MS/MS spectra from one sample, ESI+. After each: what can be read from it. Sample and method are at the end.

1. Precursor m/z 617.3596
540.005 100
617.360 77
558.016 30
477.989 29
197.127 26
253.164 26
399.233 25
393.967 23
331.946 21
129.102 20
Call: Best ion formula, uncertain: C26H49N8O9+. This scan alone may not settle the call. Observed at 185 s.

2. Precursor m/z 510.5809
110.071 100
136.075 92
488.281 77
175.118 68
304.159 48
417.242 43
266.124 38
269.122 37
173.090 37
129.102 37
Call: No formula scored well. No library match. Observed at 186 s.

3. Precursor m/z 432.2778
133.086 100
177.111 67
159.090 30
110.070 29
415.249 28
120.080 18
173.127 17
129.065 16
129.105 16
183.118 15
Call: The ion is C18H42NO10+. This scan alone may not settle the call. Observed at 189 s.

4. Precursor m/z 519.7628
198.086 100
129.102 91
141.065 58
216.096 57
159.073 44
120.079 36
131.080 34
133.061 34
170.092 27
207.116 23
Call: By mass alone: 131.080 C5H11N2O2+. No formula scored well. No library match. Observed at 192 s.

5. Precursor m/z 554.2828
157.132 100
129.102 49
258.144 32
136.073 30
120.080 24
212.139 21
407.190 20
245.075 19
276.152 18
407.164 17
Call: By mass alone: 120.080 C8H10N+. Possible markers: 120.080 (phenylalanine immonium). No formula scored well. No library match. Observed at 194 s.

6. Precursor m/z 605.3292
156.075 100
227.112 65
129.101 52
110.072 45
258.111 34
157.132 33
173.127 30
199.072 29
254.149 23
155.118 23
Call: By mass alone: 155.118 C8H15N2O+. No formula scored well. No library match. Observed at 195 s.

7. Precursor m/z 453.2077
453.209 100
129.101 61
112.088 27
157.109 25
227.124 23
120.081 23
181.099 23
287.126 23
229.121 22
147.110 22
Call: Losses from the precursor: C12H20O10 to 129.101. By mass alone: 120.081 C8H10N+. Possible markers: 120.081 (phenylalanine immonium). No formula scored well. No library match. Observed at 195 s.

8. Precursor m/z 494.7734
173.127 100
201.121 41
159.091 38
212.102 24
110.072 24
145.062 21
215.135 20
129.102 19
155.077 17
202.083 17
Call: No formula scored well. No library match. Observed at 195 s.

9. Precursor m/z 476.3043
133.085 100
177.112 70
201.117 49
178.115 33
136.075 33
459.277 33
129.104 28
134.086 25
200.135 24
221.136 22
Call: Best ion formula, uncertain: C20H46NO11+. This scan alone may not settle the call. Some main peaks are unassigned, so the spectrum may be mixed. Observed at 206 s.

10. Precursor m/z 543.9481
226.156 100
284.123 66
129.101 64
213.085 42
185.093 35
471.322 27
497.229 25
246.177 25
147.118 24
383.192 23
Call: By mass alone: 147.118 C11H15+. No formula scored well. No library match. Observed at 207 s.

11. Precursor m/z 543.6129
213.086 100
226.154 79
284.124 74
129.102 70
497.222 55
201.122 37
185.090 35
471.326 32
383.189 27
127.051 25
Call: No formula scored well. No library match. Observed at 209 s.

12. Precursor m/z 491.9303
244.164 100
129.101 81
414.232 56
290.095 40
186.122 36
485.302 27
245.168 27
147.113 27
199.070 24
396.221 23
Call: No formula scored well. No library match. Observed at 210 s.

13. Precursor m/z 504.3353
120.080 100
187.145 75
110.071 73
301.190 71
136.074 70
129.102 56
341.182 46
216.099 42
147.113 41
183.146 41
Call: Best ion formula, uncertain: C22H50NO11+. The call may need more than this one scan. Some main peaks are unassigned, so the spectrum may be mixed. Observed at 211 s.

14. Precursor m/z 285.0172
108.043 100 C6H6NO+
156.009 86
92.048 16 C6H6N+
130.015 12 C4H5ClN3+
109.046 6
157.012 4
132.011 4
158.006 3
93.051 2
Call: Tentatively Sulfachloropyridazine, Nc1ccc(S(=O)(=O)Nc2ccc(Cl)nn2)cc1 (C10H9ClN4O2S, [M+H]+). Class: Benzene and substituted derivatives. Observed at 213 s.
Ranked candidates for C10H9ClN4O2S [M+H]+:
Sulfachloropyridazine, Nc1ccc(S(=O)(=O)Nc2ccc(Cl)nn2)cc1: 65%
Sulfaclozine, Nc1ccc(S(=O)(=O)Nc2cncc(Cl)n2)cc1: 5%
none of these: 30%

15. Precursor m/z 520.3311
133.085 100 C6H13O3+
129.100 55
177.112 50 C8H17O4+
120.081 26
503.305 20 C22H47O12+ loss of NH3
265.164 19 C12H25O6+
136.070 17
504.304 15 C21H46NO12+ loss of CH4
397.699 15
110.074 14
Call: Best ion formula, uncertain: C22H50NO12+. Class: Organooxygen compounds. Observed at 217 s.

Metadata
Species: Homo sapiens
Instrument: maXis
Material: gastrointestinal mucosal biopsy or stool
Method: aqueous extract, maXis
Dataset: Human dataset
